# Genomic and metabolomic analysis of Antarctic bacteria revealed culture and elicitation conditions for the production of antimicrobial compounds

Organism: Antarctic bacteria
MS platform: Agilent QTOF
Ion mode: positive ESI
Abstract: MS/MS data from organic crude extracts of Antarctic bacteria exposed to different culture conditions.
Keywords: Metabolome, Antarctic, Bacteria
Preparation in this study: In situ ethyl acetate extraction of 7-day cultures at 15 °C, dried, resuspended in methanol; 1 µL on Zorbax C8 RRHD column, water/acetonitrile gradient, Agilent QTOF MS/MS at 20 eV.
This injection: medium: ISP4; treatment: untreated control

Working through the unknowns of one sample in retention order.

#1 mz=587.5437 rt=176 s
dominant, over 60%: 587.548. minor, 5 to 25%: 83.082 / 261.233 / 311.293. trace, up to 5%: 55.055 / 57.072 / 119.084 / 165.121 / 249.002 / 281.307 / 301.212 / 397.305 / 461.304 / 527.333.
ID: Ion formula C36H72N2NaO2+; adduct and structure open. Another ion of the same compound would help confirm this.

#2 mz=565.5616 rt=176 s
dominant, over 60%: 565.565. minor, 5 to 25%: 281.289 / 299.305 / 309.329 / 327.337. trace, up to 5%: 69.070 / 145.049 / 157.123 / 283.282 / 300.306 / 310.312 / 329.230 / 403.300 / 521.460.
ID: Best ion formula, uncertain: C36H73N2O2+.

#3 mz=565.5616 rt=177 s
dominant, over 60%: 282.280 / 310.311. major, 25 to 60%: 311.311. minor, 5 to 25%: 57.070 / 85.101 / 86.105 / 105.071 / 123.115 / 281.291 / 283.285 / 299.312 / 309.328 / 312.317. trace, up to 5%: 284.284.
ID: Tentatively N-[2-(hexadecanoylamino)ethyl]octadecanamide, CCCCCCCCCCCCCCCCCC(=O)NCCNC(=O)CCCCCCCCCCCCCCC or a related isomer (C36H72N2O2, [M+H]+). Confidence 0.68.
Peaks:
  m/z 57.070 C4H9+
  m/z 85.101 C6H13+
  m/z 105.071 C8H9+
  m/z 123.115 C9H15+
  m/z 282.280 C18H36NO+
  m/z 309.328 C20H41N2+
  m/z 310.311 C20H40NO+
Ranked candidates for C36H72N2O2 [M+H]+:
  N-[2-(hexadecanoylamino)ethyl]octadecanamide, CCCCCCCCCCCCCCCCCC(=O)NCCNC(=O)CCCCCCCCCCCCCCC (0.68)
  something else (0.32)

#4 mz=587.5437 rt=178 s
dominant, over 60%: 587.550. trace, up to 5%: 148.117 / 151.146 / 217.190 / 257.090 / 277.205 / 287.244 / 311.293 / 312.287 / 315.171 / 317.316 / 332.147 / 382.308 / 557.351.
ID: Best ion formula, uncertain: C36H72N2NaO2+. Another ion of the same compound would help confirm this.

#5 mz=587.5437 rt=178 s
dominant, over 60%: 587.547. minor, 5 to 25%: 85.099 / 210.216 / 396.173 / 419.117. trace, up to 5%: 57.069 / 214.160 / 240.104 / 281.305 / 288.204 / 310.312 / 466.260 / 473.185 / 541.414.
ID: Best ion formula, uncertain: C36H72N2NaO2+. Another ion of the same compound would help confirm this.

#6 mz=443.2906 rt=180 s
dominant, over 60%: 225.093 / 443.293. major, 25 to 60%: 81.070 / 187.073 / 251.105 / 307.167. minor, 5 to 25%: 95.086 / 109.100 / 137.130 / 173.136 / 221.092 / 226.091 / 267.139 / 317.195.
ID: Best ion formula, uncertain: C31H39O2+.

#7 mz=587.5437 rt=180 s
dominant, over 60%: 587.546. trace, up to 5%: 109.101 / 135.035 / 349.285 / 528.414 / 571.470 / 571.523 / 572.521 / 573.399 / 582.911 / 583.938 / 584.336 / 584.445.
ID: Best ion formula, uncertain: C36H72N2NaO2+. Another ion of the same compound would help confirm this.

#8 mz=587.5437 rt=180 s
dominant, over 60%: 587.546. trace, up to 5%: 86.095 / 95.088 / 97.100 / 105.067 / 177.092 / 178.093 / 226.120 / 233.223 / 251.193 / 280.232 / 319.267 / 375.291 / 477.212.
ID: Best ion formula, uncertain: C36H72N2NaO2+. Another ion of the same compound would help confirm this.

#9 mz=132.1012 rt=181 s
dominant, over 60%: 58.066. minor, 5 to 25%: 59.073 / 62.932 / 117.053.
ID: Ion formula C6H14NO2+; adduct and structure open. A better scan would help confirm this. Confidence 0.98.
Peaks:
  m/z 58.066 C3H8N+
Ranked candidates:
  Alanine betaine, CC(C(=O)[O-])[N+](C)(C)C as [M+H]+ (0.26)
  (2-methoxy-2-oxoethyl)-trimethylazanium, COC(=O)C[N+](C)(C)C as [M]+ (0.05)
  Beta-alanine betaine, C[N+](C)(C)CCC(=O)[O-] as [M+H]+ (0.04)
  (3-hydroxy-2-oxopropyl)-trimethylazanium, C[N+](C)(C)CC(=O)CO as [M]+ (0.03)
  something else (0.62)

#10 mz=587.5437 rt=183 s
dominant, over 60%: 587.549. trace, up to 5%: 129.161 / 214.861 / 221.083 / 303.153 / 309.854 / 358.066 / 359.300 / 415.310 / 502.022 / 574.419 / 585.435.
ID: Ion formula C36H72N2NaO2+; adduct and structure open. Another ion of the same compound would help confirm this.

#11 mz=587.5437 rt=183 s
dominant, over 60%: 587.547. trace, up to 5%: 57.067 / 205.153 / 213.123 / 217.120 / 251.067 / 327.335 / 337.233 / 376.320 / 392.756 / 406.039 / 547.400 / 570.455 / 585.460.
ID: Ion formula C36H72N2NaO2+; adduct and structure open. Another ion of the same compound would help confirm this.

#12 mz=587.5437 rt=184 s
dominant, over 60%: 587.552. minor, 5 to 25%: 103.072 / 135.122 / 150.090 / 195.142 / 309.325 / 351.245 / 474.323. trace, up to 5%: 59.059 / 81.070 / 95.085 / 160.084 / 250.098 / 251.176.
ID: Best ion formula, uncertain: C36H72N2NaO2+. Another ion of the same compound would help confirm this.

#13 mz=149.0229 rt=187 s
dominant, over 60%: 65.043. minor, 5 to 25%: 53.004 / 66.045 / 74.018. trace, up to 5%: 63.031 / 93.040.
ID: Ion formula C8H5O3+; adduct and structure open. A better scan would help confirm this. Much of the strong signal is not assigned to this ion.

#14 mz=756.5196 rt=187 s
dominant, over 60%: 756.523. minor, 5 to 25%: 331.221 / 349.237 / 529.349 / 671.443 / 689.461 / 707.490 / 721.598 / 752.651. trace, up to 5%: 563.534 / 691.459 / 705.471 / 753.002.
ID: Best ion formula, uncertain: C41H75NO9P+. A better scan would help confirm this. Confidence 0.66.
Peaks:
  m/z 349.237 C21H33O4+
  m/z 529.349 C25H54O9P+
  m/z 671.443 C40H64O6P+
  m/z 756.523 C41H75NO9P+ precursor

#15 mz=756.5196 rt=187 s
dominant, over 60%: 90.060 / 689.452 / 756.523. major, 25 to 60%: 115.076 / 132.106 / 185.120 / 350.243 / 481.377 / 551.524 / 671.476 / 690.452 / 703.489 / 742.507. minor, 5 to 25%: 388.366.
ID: Best ion formula, uncertain: C41H75NO9P+. A better scan would help confirm this. Confidence 0.68.
Peaks:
  m/z 115.076 C6H11O2+
  m/z 481.377 C29H54O3P+
  m/z 689.452 C40H66O7P+
  m/z 690.452 C39H65NO7P+
  m/z 703.489 C38H72O9P+
  m/z 742.507 C40H73NO9P+
  m/z 756.523 C41H75NO9P+ precursor
